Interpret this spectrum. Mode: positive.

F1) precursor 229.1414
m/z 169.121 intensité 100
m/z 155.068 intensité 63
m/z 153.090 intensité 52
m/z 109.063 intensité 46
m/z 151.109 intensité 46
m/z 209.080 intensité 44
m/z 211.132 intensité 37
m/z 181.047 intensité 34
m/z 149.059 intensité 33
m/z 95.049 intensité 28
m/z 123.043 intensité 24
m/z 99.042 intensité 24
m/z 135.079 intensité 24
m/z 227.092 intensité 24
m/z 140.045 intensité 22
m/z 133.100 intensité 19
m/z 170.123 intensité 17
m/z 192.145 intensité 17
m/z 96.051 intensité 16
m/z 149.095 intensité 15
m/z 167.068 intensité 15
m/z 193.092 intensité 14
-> Best ion formula, uncertain: C12H21O4+. Estimated probability 0.58. Observed at 142 s.
Peak assignments: 211.132 C12H19O3+; 169.121 C10H17O2+; 167.068 C9H11O3+; 155.068 C8H11O3+; 153.090 C9H13O2+; 151.109 C10H15O+; 149.095 C10H13O+; 149.059 C9H9O2+; 135.079 C9H11O+; 133.100 C10H13+; 123.043 C7H7O2+; 109.063 C7H9O+; 99.042 C5H7O2+; 95.049 C6H7O+

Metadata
Sample origin: Homo sapiens
Instrument: maXis
Study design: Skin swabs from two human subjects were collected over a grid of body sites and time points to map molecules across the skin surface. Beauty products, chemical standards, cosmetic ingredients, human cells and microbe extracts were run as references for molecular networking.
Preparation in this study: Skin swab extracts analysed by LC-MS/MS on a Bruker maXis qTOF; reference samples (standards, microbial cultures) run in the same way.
Material: skin swab
Study: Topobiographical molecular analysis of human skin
